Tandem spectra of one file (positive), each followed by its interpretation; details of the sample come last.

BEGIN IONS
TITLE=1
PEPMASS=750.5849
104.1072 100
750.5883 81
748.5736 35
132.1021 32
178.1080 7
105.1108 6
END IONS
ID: C44H80NO8+; most likely C44H79NO8 as [M+H]+. No structure assigned. Class: Glycerolipids. Observed at 21.0 min.
Peak assignments: 104.1072 = C5H14NO+ | 132.1021 = C6H14NO2+ | 178.1080 = C7H16NO4+ | 750.5883 = precursor

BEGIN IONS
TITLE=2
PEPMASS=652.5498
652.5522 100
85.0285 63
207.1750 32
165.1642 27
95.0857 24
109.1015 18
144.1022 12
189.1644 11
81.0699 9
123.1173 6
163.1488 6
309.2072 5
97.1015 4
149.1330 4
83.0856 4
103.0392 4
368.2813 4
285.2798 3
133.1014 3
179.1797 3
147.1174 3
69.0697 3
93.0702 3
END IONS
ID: Tentative formulas, best first: C39H74NO6+ (97% of fragment height). Assuming C39H74NO6+: fragments: 309.2072 C18H29O4+, 285.2798 C18H37O2+, 207.1750 C14H23O+, 189.1644 C14H21+, 179.1797 C13H23+, 165.1642 C12H21+, 163.1488 C12H19+, 149.1330 C11H17+, 147.1174 C11H15+, 133.1014 C10H13+, 123.1173 C9H15+, 109.1015 C8H13+, 103.0392 C4H7O3+, 97.1015 C7H13+, 95.0857 C7H11+, 93.0702 C7H9+, 85.0285 C4H5O2+, 83.0856 C6H11+, 81.0699 C6H9+, 69.0697 C5H9+. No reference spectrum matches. Observed at 20.9 min.

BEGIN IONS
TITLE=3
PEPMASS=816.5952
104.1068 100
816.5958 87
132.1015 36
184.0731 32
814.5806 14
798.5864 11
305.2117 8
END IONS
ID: Losses from the precursor: H2O to 798.5864. By mass alone: 104.1068 C5H14NO+. Formula: undetermined. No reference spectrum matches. Observed at 20.2 min.

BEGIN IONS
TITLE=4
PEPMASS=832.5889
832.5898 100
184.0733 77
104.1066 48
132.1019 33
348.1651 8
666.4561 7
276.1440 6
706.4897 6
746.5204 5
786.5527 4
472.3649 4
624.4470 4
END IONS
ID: By mass alone: 132.1019 C6H14NO2+, 104.1066 C5H14NO+. Formula: undetermined. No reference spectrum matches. Observed at 20.1 min.

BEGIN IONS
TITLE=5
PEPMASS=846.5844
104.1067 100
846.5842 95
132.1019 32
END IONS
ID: Ion formula probably C52H80NO8+. Observed at 20.5 min.
Peak assignments: 104.1067 = C5H14NO+ | 132.1019 = C6H14NO2+ | 846.5842 = precursor

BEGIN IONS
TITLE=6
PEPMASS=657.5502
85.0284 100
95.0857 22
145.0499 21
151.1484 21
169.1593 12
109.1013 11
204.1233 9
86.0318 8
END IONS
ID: By mass alone: 169.1593 C11H21O+, 151.1484 C11H19+, 109.1013 C8H13+, 95.0857 C7H11+, 85.0284 C4H5O2+. Tentative formulas, best first: C36H73N4O6+ (93% of fragment height). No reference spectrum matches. Observed at 20.9 min.

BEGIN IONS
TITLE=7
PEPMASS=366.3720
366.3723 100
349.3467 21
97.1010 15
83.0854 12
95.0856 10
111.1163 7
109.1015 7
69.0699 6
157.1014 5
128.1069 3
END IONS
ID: A weak lead: FA 24:1 amide, C24H47NO, [M+H]+. Observed at 20.1 min.
Peak assignments: 69.0699 = C5H9+ | 83.0854 = C6H11+ | 95.0856 = C7H11+ | 97.1010 = C7H13+ | 109.1015 = C8H13+ | 111.1163 = C8H15+ | 128.1069 = C7H14NO+ | 349.3467 = C24H45O+ loss of NH3 | 366.3723 = precursor

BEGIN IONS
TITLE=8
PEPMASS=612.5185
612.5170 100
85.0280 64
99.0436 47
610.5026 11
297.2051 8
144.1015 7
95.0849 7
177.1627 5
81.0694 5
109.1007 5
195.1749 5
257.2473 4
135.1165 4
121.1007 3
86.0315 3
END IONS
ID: Tentative formulas, best first: C36H70NO6+ (96% of fragment height). Assuming C36H70NO6+: main product ions: 297.2051 C17H29O4+, 257.2473 C16H33O2+, 195.1749 C13H23O+, 177.1627 C13H21+, 135.1165 C10H15+, 121.1007 C9H13+, 109.1007 C8H13+, 99.0436 C5H7O2+, 95.0849 C7H11+, 85.0280 C4H5O2+, 81.0694 C6H9+. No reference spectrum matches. Observed at 20.5 min.

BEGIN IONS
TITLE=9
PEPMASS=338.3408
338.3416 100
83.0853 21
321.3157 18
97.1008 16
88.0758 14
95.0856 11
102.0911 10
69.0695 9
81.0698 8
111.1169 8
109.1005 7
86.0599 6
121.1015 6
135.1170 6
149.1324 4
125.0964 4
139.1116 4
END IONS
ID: A weak lead: FA 22:1 amide, C22H43NO, [M+H]+. Observed at 20.1 min.
Peak assignments: 69.0695 = C5H9+ | 81.0698 = C6H9+ | 83.0853 = C6H11+ | 86.0599 = C4H8NO+ | 88.0758 = C4H10NO+ | 95.0856 = C7H11+ | 97.1008 = C7H13+ | 102.0911 = C5H12NO+ | 109.1005 = C8H13+ | 111.1169 = C8H15+ | 121.1015 = C9H13+ | 125.0964 = C8H13O+ | 135.1170 = C10H15+ | 139.1116 = C9H15O+ | 149.1324 = C11H17+ | 321.3157 = C22H41O+ loss of NH3 | 338.3416 = precursor

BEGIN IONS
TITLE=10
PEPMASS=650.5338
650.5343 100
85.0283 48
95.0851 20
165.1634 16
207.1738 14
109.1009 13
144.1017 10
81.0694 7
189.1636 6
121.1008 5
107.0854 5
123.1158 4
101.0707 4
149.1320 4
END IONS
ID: Tentative formulas, best first: C39H72NO6+ (95% of fragment height). Assuming C39H72NO6+: main product ions: 207.1738 C14H23O+, 189.1636 C14H21+, 165.1634 C12H21+, 149.1320 C11H17+, 123.1158 C9H15+, 121.1008 C9H13+, 109.1009 C8H13+, 107.0854 C8H11+, 95.0851 C7H11+, 85.0283 C4H5O2+, 81.0694 C6H9+. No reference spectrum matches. Observed at 20.6 min.

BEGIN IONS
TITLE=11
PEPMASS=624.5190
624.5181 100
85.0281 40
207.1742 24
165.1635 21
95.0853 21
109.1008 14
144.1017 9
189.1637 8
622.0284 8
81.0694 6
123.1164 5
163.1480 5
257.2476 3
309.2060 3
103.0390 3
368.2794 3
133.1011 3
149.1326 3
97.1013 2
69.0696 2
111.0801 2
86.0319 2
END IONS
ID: Tentative formulas, best first: C37H70NO6+ (95% of fragment height). Assuming C37H70NO6+: fragment formulas: 368.2794 C21H38NO4+, 309.2060 C18H29O4+, 257.2476 C16H33O2+, 207.1742 C14H23O+, 189.1637 C14H21+, 165.1635 C12H21+, 163.1480 C12H19+, 149.1326 C11H17+, 133.1011 C10H13+, 123.1164 C9H15+, 111.0801 C7H11O+, 109.1008 C8H13+, 103.0390 C4H7O3+, 97.1013 C7H13+, 95.0853 C7H11+, 85.0281 C4H5O2+, 81.0694 C6H9+, 69.0696 C5H9+. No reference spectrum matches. Observed at 20.3 min.

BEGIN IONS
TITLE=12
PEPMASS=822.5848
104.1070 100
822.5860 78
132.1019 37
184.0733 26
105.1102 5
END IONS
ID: Ion formula probably C50H80NO8+. Observed at 20.6 min.
Peak assignments: 104.1070 = C5H14NO+ | 132.1019 = C6H14NO2+ | 184.0733 = C9H12O4+• | 822.5860 = precursor

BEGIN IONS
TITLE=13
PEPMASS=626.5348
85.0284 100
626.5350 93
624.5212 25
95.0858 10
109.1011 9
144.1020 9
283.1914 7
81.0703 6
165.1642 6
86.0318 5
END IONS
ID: Tentative formulas, best first: C37H72NO6+ (93% of fragment height). Assuming C37H72NO6+: peaks explained: 283.1914 C16H27O4+, 165.1642 C12H21+, 109.1011 C8H13+, 95.0858 C7H11+, 85.0284 C4H5O2+, 81.0703 C6H9+. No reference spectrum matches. Observed at 20.9 min.

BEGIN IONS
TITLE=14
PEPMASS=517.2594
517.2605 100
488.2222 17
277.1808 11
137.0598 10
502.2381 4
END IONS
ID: C33H33N4O2+; most likely C33H32N4O2 as [M+H]+. No structure assigned. This scan alone may not settle the call. Observed at 21.0 min.
Possible structures for C33H32N4O2 [M+H]+ (probability): C=CC1=C(C)c2cc3[nH]c4c5c6[nH]c(cc7nc(cc1n2)C(C)=C7CC)c(C)c6C(=O)C5=C(O)CCC4C3C: 28% | none of these: 72%
Peak assignments: 137.0598 = C8H9O2+ | 277.1808 = C20H23N+• | 488.2222 = C31H28N4O2+• | 502.2381 = C32H30N4O2+• | 517.2605 = precursor

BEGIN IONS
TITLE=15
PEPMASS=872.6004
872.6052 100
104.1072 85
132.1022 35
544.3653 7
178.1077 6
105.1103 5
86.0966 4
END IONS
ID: Ion formula probably C54H82NO8+. Observed at 20.6 min.
Peak assignments: 86.0966 = C5H12N+ | 104.1072 = C5H14NO+ | 132.1022 = C6H14NO2+ | 178.1077 = C7H16NO4+ | 544.3653 = C32H50NO6+ | 872.6052 = precursor

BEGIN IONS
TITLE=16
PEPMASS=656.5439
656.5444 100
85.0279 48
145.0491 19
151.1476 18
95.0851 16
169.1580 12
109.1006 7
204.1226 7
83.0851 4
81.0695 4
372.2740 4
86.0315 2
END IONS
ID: By mass alone: 151.1476 C11H19+, 109.1006 C8H13+, 95.0851 C7H11+, 85.0279 C4H5O2+, 83.0851 C6H11+, 81.0695 C6H9+. Formula: undetermined. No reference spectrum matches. Observed at 20.5 min.

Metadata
Sample origin: Orbicella faveolata
Acquired on: impact II
Preparation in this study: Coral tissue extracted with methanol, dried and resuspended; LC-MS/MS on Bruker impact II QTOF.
Sample: health: healthy (SCTLD absent); treatment: epoxy; setting: ECA; time: Fall; material: coral tissue extract
Data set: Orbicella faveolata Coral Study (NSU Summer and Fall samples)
